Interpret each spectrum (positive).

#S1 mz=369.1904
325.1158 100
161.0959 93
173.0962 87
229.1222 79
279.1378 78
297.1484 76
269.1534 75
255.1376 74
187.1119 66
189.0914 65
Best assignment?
Fragment formulas: 297.1484 C19H21O3+, 279.1378 C19H19O2+, 269.1534 C18H21O2+, 255.1376 C17H19O2+, 173.0962 C12H13O+, 161.0959 C11H13O+. Composition C19H29O7+; not identified further. Eluted at 204 s.

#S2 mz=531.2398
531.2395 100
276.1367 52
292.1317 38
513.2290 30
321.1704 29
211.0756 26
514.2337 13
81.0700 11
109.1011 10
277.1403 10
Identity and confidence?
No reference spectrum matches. No formula scored well. Precursor loses H2O to 513.2290. Small ions: 109.1011 C8H13+, 81.0700 C6H9+. Eluted at 213 s.

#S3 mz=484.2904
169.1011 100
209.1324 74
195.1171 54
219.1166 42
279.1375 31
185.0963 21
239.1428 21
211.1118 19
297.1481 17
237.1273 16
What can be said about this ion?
Peaks explained: 239.1428 C17H19O+, 219.1166 C17H15+, 209.1324 C16H17+, 195.1171 C15H15+, 185.0963 C13H13O+, 169.1011 C13H13+. C25H42NO8+; most likely C25H38O8 as [M+NH4]+. No structure assigned. Eluted at 199 s.

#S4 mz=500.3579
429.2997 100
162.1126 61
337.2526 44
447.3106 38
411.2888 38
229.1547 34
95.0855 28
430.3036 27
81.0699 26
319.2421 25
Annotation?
Tentative composition C27H50NO7+. Eluted at 216 s.

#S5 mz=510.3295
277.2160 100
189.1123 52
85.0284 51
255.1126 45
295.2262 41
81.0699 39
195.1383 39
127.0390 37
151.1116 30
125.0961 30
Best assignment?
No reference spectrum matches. No formula scored well. Small ions: 151.1116 C10H15O+, 127.0390 C6H7O3+, 125.0961 C8H13O+, 85.0284 C4H5O2+, 81.0699 C6H9+. Eluted at 217 s.

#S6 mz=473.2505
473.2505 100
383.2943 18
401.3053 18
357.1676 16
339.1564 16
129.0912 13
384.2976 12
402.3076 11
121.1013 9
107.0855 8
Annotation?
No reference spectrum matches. No formula scored well. Small ions: 129.0912 C7H13O2+, 121.1013 C9H13+, 107.0855 C8H11+. Eluted at 205 s.

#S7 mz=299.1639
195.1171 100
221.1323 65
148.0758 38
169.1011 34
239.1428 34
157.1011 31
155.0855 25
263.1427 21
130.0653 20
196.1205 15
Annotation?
[M+H]+ of C19H22O3; a weak lead is Cc1ccc2c(CCC3CC(O)CC(=O)O3)c(C)ccc2c1 or something close to it. Class: Naphthalenes. Eluted at 192 s.
Ranked candidates for C19H22O3 [M+H]+: Cc1ccc2c(CCC3CC(O)CC(=O)O3)c(C)ccc2c1: 42%; none of these: 58%

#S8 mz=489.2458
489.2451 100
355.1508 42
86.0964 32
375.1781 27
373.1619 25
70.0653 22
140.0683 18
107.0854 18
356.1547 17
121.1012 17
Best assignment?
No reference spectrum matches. No formula scored well. Small ions: 121.1012 C9H13+, 107.0854 C8H11+, 86.0964 C5H12N+, 70.0653 C4H8N+. Commonly read as 86.0964 (leucine or isoleucine immonium), 70.0653 (proline immonium), though other structures fit. Eluted at 199 s.

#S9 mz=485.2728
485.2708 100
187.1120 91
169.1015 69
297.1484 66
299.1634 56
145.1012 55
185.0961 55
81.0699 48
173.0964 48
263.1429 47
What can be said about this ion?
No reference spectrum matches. No formula scored well. Small ions: 169.1015 C13H13+, 145.1012 C11H13+, 81.0699 C6H9+. Eluted at 205 s.

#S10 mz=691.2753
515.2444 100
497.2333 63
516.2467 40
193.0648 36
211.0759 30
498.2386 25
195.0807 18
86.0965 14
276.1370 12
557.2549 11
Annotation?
Peaks explained: 211.0759 C14H11O2+, 195.0807 C14H11O+, 193.0648 C14H9O+, 86.0965 C5H12N+. [M+H]+ of C39H38N4O8; probably Telmisartan O-acyl-glucuronide, CCCc1nc2c(C)cc(-c3nc4ccccc4n3C)cc2n1Cc1ccc(-c2ccccc2C(=O)OC2OC(C(=O)O)C(O)C(O)C2O)cc1 or a near isomer. Class: Benzimidazoles. Eluted at 202 s.
Ranked candidates for C39H38N4O8 [M+H]+: Telmisartan O-acyl-glucuronide, CCCc1nc2c(C)cc(-c3nc4ccccc4n3C)cc2n1Cc1ccc(-c2ccccc2C(=O)OC2OC(C(=O)O)C(O)C(O)C2O)cc1: 45%; CCCc1nc2cc(-c3nc4ccccc4n3C)cc(C)c2n1Cc1ccc(-c2ccccc2C(=O)OC2OC(C(=O)O)C(O)C(O)C2O)cc1 (in silico): 6%; none of these: 49%

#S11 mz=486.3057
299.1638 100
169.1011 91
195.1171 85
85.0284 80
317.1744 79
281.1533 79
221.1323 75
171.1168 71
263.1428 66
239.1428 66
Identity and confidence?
C25H44NO8+; most likely C25H40O8 as [M+NH4]+. No structure assigned. Eluted at 213 s.

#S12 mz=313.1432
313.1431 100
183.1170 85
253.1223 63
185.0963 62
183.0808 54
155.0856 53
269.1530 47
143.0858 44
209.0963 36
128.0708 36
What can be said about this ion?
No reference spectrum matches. No formula scored well. Precursor loses CO2 to 269.1530, C2H4O2 to 253.1223. Small ions: 155.0856 C12H11+, 143.0858 C11H11+, 128.0708 C6H10NO2+. Eluted at 191 s.

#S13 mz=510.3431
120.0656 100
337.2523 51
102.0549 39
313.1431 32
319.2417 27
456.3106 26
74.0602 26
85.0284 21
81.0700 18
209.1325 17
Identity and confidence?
[M+H]+ of C28H47NO7; probably Thr-CA, CC(O)C(NC(=O)CCC(C)C1CCC2C3C(O)CC4CC(O)CCC4(C)C3CC(O)C12C)C(=O)O or a near isomer. Class: Steroids and steroid derivatives. Eluted at 206 s.

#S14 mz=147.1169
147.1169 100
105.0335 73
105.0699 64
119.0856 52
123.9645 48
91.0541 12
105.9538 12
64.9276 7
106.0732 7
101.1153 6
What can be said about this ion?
Composition C11H15+; not identified further. Eluted at 192 s.

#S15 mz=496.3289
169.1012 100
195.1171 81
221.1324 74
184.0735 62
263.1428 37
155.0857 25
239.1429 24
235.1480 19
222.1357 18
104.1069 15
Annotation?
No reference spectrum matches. No formula scored well. Small ions: 169.1012 C13H13+, 155.0857 C12H11+, 104.1069 C5H14NO+. Commonly read as 104.1069 (choline), though other structures fit. Eluted at 205 s.

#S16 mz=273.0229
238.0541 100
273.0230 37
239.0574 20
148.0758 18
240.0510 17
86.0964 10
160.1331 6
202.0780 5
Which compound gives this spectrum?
Tentative composition C16H11Cl2+. Eluted at 198 s.

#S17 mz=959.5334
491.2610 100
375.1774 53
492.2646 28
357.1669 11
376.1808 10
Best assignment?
Tentative composition C50H80NaO16+. Eluted at 195 s.

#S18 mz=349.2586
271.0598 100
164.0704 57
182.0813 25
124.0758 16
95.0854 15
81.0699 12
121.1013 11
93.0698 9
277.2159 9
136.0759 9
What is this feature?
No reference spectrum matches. No formula scored well. Small ions: 124.0758 C7H10NO+, 121.1013 C9H13+, 95.0854 C7H11+, 93.0698 C7H9+, 81.0699 C6H9+. Eluted at 197 s.

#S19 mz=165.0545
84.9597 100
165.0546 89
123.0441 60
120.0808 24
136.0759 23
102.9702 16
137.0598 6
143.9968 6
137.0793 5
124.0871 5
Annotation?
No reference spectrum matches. No formula scored well. Precursor loses C2H2O to 123.0441. Small ions: 137.0598 C8H9O2+, 123.0441 C7H7O2+. Eluted at 200 s.

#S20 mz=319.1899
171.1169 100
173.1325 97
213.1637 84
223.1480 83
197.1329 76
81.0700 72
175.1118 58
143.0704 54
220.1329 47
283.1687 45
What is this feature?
Fragment formulas: 223.1480 C17H19+, 213.1637 C16H21+, 173.1325 C13H17+, 171.1169 C13H15+. C19H27O4+; most likely C19H26O4 as [M+H]+. No structure assigned. Eluted at 209 s.

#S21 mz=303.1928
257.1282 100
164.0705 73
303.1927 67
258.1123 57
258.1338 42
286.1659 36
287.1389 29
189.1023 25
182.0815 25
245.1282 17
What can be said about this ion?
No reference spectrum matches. No formula scored well. Precursor loses NH3 to 286.1659. Eluted at 186 s.

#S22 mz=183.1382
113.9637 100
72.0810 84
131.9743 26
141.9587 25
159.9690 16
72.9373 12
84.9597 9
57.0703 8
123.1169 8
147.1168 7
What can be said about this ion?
Tentative composition C11H19O2+. This spectrum alone may not be enough to confirm it. Much of the strong signal is not assigned to this ion. Eluted at 197 s.

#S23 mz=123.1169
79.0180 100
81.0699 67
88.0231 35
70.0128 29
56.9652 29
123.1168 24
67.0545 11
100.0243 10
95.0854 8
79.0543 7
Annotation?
Main product ions: 95.0854 C7H11+, 81.0699 C6H9+, 67.0545 C5H7+. Tentative composition C9H15+. May be an in-source fragment. Eluted at 195 s.

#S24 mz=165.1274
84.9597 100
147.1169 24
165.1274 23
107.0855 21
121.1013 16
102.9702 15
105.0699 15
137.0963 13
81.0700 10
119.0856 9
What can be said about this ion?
Composition C11H17O+; not identified further. May be an in-source fragment. Eluted at 192 s.

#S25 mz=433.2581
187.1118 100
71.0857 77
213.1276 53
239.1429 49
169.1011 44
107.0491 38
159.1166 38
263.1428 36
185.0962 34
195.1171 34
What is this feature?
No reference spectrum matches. No formula scored well. Small ions: 169.1011 C13H13+, 159.1166 C12H15+, 107.0491 C7H7O+, 71.0857 C5H11+. Eluted at 194 s.

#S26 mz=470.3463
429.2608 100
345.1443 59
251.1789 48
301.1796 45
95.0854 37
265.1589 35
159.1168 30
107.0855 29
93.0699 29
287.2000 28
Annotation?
Tentative composition C26H48NO6+. This scan alone may not settle the call. Eluted at 217 s.

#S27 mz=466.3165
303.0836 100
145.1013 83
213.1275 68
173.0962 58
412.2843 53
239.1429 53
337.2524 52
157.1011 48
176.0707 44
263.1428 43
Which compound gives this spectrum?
Composition C26H44NO6+; not identified further. Class: Steroids and steroid derivatives. Eluted at 208 s.

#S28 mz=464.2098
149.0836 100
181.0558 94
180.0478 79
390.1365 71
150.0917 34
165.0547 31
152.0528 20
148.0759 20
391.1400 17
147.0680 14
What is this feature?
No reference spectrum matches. Formula candidates: C24H34NO6S+, score 0.87. The first would be C24H33NO6S as [M+H]+. Small ions: 150.0917 C9H12NO+. Eluted at 196 s.

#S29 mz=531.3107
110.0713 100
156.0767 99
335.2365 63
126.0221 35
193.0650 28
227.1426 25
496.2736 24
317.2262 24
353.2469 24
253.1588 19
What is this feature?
Tentative composition C26H47N2O7S+. This spectrum alone may not be enough to confirm it. Eluted at 207 s.
Ranked candidates for C26H43NO7S [M+NH4]+: CC(CCC(=O)NCCS(=O)(=O)O)C1CCC2C3C(=O)C(O)C4CC(O)CCC4(C)C3CCC12C (in silico): 8%; 7-oxo-taurodeoxycholate, CC(CCC(=O)NCCS(=O)(=O)O)C1CCC2C3C(=O)CC4CC(O)CCC4(C)C3CC(O)C12C: 8%; none of these: 84%

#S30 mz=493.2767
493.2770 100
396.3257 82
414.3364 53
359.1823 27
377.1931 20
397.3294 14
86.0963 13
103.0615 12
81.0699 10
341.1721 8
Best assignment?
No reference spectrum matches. No formula scored well. Small ions: 86.0963 C5H12N+, 81.0699 C6H9+. Eluted at 207 s.

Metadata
Organism or sample type: Homo sapiens
Mass spectrometer: Q Exactive
Clinical group: schizophrenia
Material: stool
Method: positive mode, Q Exactive
Data set: Schizophrenia and aging study
